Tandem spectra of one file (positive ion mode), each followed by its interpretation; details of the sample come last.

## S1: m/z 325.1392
[69.0340:8] [C4H5O+] | [71.0496:4] | [81.0339:21] [C5H5O+] | [99.0442:7] [C5H7O2+] | [117.0548:4] | [160.0758:19] [C10H10NO+] | [175.0867:5] [C10H11N2O+] | [189.1026:3] | [191.0817:100] [C10H11N2O2+ (piece *n1c(=O)c(=O)[nH]c2cc(C)c(C)cc21)] | [281.1970:6] | [289.1179:3] | [307.1082:10] | [307.1287:62] [C15H19N2O5+ loss of H2O] | [325.1393:77] [precursor]
Call: Likely Quinoxalinedione + 2Methyl +, Cc1cc2[nH]c(=O)c(=O)n(CC(O)C(O)C(O)CO)c2cc1C (C15H20N2O6, [M+H]+). Class: Diazanaphthalenes. Estimated probability 0.82. tR 407 s.
Chance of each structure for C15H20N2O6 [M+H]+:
Quinoxalinedione + 2Methyl +, Cc1cc2[nH]c(=O)c(=O)n(CC(O)C(O)C(O)CO)c2cc1C, p=0.82
something else, p=0.18

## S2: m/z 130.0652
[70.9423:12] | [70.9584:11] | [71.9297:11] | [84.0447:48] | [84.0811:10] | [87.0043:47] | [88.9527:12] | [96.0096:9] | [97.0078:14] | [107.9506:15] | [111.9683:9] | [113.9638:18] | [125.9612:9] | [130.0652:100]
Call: Best ion formula, uncertain: C9H8N+. Possibly formed in the source. Some main peaks are unassigned, so the spectrum may be mixed. tR 400 s.

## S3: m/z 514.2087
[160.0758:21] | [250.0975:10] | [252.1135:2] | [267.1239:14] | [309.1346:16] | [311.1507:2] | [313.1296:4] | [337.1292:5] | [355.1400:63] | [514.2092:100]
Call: No confident match or formula. tR 406 s.

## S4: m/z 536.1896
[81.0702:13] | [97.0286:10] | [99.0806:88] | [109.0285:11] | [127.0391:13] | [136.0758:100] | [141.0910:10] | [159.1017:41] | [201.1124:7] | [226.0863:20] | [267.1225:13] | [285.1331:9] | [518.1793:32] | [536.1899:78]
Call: Neutral losses: H2O to 518.1793. Candidate ion formulas, none certain: C27H31NNaO9+ (score 0.52, explains 100%). If right, neutral C27H31NO9, [M+Na]+. If C27H31NNaO9+: assigned ions: 518.1793 C27H29NNaO8+, 285.1331 C14H21O6+, 267.1225 C14H19O5+, 226.0863 C14H12NO2+, 201.1124 C10H17O4+, 159.1017 C8H15O3+, 141.0910 C8H13O2+, 136.0758 C8H10NO+, 127.0391 C6H7O3+, 109.0285 C6H5O2+, 99.0806 C6H11O+, 97.0286 C5H5O2+, 81.0702 C6H9+. tR 410 s.

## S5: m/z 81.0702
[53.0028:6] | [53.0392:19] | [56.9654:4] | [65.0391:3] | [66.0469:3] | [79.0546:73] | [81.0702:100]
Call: Ion formula C6H9+; adduct and structure open. tR 403 s.

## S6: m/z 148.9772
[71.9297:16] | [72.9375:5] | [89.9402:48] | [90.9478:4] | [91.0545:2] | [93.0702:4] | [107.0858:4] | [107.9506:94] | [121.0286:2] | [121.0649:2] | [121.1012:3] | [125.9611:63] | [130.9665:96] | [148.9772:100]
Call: Likely inorganic or metal-containing ion. Estimated probability 0.80. tR 408 s.

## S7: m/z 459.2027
[160.0758:14] [C10H10NO+] | [187.0868:5] [C11H11N2O+] | [199.0867:3] [C12H11N2O+] | [201.1023:4] [C12H13N2O+] | [216.1133:5] [C12H14N3O+] | [217.0974:2] | [228.1132:64] [C13H14N3O+] | [244.0968:8] [C14H14NO3+] | [259.1078:4] [C14H15N2O3+] | [271.1076:8] [C15H15N2O3+] | [273.1232:16] [C15H17N2O3+] | [300.1342:4] [C16H18N3O3+] | [442.1764:8] [C26H24N3O4+ loss of NH3] | [459.2031:100] [precursor]
Call: C26H27N4O4+; most likely C26H26N4O4 as [M+H]+. No structure assigned. Estimated probability 0.79. tR 401 s.

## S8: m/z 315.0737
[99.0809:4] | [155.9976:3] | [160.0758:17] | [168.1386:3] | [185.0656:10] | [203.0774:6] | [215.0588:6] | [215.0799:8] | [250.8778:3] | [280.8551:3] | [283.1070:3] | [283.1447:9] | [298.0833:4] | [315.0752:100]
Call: Fragments with one fitting formula: 99.0809 C6H11O+. tR 399 s.

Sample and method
Organism: Caenorhabditis elegans
Acquired on: Q Exactive HF
Sample: strain: N2 (wild type); genotype: wild type; material: worm body (endo-metabolome); method: positive mode, MS2 top10
Data set: Serotonin biosynthesis and metabolism in C. elegans
Accession: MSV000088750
